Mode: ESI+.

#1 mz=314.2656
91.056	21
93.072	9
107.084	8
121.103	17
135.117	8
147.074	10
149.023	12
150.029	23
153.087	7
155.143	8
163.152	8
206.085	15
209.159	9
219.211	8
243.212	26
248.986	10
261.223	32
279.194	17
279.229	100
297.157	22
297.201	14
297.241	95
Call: Precursor loses H2O + NH3 to 279.229. Small ions: 107.084 C8H11+. No confident formula. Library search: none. Elutes at 5.0 min.

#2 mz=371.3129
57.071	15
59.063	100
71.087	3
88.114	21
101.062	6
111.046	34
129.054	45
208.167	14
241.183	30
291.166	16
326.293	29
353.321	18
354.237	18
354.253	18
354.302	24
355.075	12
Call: Ion formula probably C22H43O4+. This spectrum alone may not be enough to confirm it. Elutes at 5.1 min.

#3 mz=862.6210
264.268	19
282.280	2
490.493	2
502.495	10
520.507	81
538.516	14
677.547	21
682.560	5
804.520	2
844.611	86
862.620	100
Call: A weak lead: Hex2Cer 34:1;O2, C46H87NO13, [M+H]+. Elutes at 5.9 min.
Annotated peaks: 862.620 = C46H88NO13+ (precursor) | 844.611 = C46H86NO12+ (loss of H2O) | 682.560 = C40H76NO7+ | 538.516 = C34H68NO3+ | 520.507 = C34H66NO2+ | 502.495 = C34H64NO+ | 264.268 = C18H34N+

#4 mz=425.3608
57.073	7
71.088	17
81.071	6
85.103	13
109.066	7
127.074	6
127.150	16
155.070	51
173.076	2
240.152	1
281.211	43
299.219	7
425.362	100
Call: Ion formula probably C26H49O4+. This spectrum alone may not be enough to confirm it. Elutes at 5.5 min.
Structure candidates for C26H48O4 [M+H]+, most likely first: DINCH, CC(C)CCCCCCOC(=O)C1CCCCC1C(=O)OCCCCCCC(C)C (0.52) | CC(C)CCCCCCCOC(=O)C1CCCCC1C(=O)OCCCCCC(C)C (0.04) | other (0.44)
Annotated peaks: 425.362 = C26H49O4+ (precursor) | 281.211 = C17H29O3+ | 155.070 = C8H11O3+

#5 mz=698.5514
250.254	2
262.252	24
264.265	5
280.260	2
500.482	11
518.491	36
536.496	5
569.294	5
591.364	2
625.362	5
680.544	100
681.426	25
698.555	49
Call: A weak lead: HexCer 34:2;O2, C40H75NO8, [M+H]+. Elutes at 5.6 min.
Annotated peaks: 698.555 = C40H76NO8+ (precursor) | 680.544 = C40H74NO7+ (loss of H2O) | 518.491 = C34H64NO2+ | 500.482 = C34H62NO+ | 262.252 = C18H32N+

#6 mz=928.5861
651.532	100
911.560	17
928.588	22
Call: A weak lead: PI 40:6, C49H83O13P, [M+NH4]+. Elutes at 5.9 min.
Annotated peaks: 928.588 = C49H87NO13P+ (precursor) | 911.560 = C49H84O13P+ (loss of NH3)

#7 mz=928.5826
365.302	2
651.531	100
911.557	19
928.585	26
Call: A weak lead: PI 40:6, C49H83O13P, [M+NH4]+. Elutes at 5.5 min.
Annotated peaks: 928.585 = C49H87NO13P+ (precursor) | 911.557 = C49H84O13P+ (loss of NH3)

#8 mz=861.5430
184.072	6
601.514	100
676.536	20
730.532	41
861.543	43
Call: Ion formula probably C45H82O13P+. Elutes at 5.6 min.

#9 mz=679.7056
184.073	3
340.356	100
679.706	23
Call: Ion formula probably C44H91N2O2+. Elutes at 5.3 min.
Annotated peaks: 679.706 = C44H91N2O2+ (precursor) | 340.356 = C22H46NO+

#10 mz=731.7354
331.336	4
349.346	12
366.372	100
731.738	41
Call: Ion formula probably C48H95N2O2+. Elutes at 5.3 min.
Annotated peaks: 731.738 = C48H95N2O2+ (precursor) | 366.372 = C24H48NO+ | 349.346 = C24H45O+ | 331.336 = C24H43+

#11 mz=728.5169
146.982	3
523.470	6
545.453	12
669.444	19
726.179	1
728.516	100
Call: C38H76NNaO8P+; most likely C38H76NO8P as [M+Na]+. No structure assigned. Elutes at 5.8 min.
Annotated peaks: 728.516 = C38H76NNaO8P+ (precursor) | 669.444 = C35H67NaO8P+ (loss of C3H9N) | 146.982 = C2H5NaO4P+

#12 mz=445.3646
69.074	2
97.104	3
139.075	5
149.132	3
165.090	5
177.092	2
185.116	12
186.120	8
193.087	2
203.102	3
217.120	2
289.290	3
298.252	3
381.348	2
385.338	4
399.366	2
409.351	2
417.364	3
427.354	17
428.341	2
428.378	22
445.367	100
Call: Ion formula probably C29H49O3+. This spectrum alone may not be enough to confirm it. Elutes at 5.5 min.

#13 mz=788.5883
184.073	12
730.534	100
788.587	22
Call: Ion formula probably C42H83N3O8P+. Elutes at 5.5 min.
Structure candidates for C42H82N3O8P [M+H]+, most likely first: CCCCCCCCCCCCCCCC(=O)OCC(COP(=O)([O-])OCC[N+](C)(C)C)OC(=O)CCCCCCCCCCCCC1(CCCC)N=N1 (0.14) | CCCCCCCCCCCCCCCCCC(=O)OCC(COP(=O)([O-])OCC[N+](C)(C)C)OC(=O)CCCCCCCCCCC1(CCCC)N=N1 (0.05) | CCCCCCCCCCCCCCCCCC(=O)OCC(COP(=O)([O-])OCC[N+](C)(C)C)OC(=O)CCCCC1(CCCCCCCCCC)N=N1 (0.03) | other (0.78)
Annotated peaks: 788.587 = C42H83N3O8P+ (precursor) | 730.534 = C40H77NO8P+ (loss of C2H6N2) | 184.073 = C5H15NO4P+

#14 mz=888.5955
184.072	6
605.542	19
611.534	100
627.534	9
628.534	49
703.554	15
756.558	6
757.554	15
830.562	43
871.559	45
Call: Ion formula probably C47H87NO12P+. This scan alone may not settle the call. Elutes at 5.7 min.

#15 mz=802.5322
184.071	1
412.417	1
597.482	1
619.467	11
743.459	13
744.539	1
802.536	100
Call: Probably PC 36:5, C44H78NO8P, as [M+Na]+. Elutes at 5.6 min.
Annotated peaks: 802.536 = C44H78NNaO8P+ (precursor) | 743.459 = C41H69NaO8P+ (loss of C3H9N)

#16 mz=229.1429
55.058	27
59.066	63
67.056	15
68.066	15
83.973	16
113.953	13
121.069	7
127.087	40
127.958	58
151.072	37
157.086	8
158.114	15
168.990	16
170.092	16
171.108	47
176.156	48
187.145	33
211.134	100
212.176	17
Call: Small ions: 157.086 C8H13O3+. No confident formula. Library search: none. Elutes at 5.0 min.

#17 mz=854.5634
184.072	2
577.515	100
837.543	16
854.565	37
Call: Ion formula probably C50H81NO8P+. This scan alone may not settle the call. Elutes at 5.7 min.
Annotated peaks: 854.565 = C50H81NO8P+ (precursor) | 837.543 = C50H78O8P+ (loss of NH3) | 577.515 = C37H69O4+

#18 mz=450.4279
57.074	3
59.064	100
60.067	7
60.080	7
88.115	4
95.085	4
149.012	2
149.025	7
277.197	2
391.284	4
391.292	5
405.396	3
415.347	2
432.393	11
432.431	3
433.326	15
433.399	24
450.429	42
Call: Ion formula probably C29H56NO2+. Elutes at 5.0 min.

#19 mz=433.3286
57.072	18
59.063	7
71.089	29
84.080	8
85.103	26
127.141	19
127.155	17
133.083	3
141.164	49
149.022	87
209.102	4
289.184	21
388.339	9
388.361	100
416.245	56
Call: Small ions: 141.164 C10H21+, 84.080 C5H10N+. No confident formula. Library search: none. Elutes at 5.0 min.

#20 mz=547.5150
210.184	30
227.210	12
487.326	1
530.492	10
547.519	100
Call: Tentative formulas, best first: C35H67N2O2+ (score 0.78, explains 89%). If C35H67N2O2+: peaks explained: 530.492 C35H64NO2+, 227.210 C13H27N2O+, 210.184 C13H24NO+. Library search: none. Elutes at 5.2 min.

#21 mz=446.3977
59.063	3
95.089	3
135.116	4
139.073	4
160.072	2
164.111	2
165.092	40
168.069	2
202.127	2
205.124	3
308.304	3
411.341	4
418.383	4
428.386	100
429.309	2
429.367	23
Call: Ion formula probably C29H52NO2+. This ion alone may not settle the call. Elutes at 5.0 min.
Annotated peaks: 428.386 = C29H50NO+ (loss of H2O) | 135.116 = C10H15+

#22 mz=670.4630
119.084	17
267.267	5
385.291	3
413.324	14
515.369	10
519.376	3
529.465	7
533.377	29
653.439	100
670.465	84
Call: C40H64NO7+; most likely C40H60O7 as [M+NH4]+. No structure assigned. Elutes at 5.4 min.
Structure candidates for C40H60O7 [M+NH4]+, most likely first: CCCCCCCCCCCCCCCCCC(=O)OCC(O)C1OC(c2ccc(C)cc2)OC2COC(c3ccc(C)cc3)OC21 (0.30) | CCCCCCCCCCCCCCCCCC(=O)OCC(O)C1OC(c2ccc(C)c(C)c2)OC2COC(c3ccccc3)OC21 (in silico) (0.03) | CCCCCCCCCCCCCCCC(=O)OCC(O)C1OC(c2ccc(CC)cc2)OC2COC(c3ccc(CC)cc3)OC21 (in silico) (0.03) | other (0.64)
Annotated peaks: 670.465 = C40H64NO7+ (precursor) | 653.439 = C40H61O7+ (loss of NH3) | 515.369 = C32H51O5+ | 413.324 = C24H45O5+ | 267.267 = C18H35O+ | 119.084 = C9H11+

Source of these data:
Organism: Homo sapiens
Strain: GSC 8-11
Material: cultured cells
Genotype: scrambled shRNA control
Study: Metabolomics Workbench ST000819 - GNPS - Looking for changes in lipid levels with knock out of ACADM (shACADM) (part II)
Keywords: Metabolomics Workbench, ST000819, MS analysis
MassIVE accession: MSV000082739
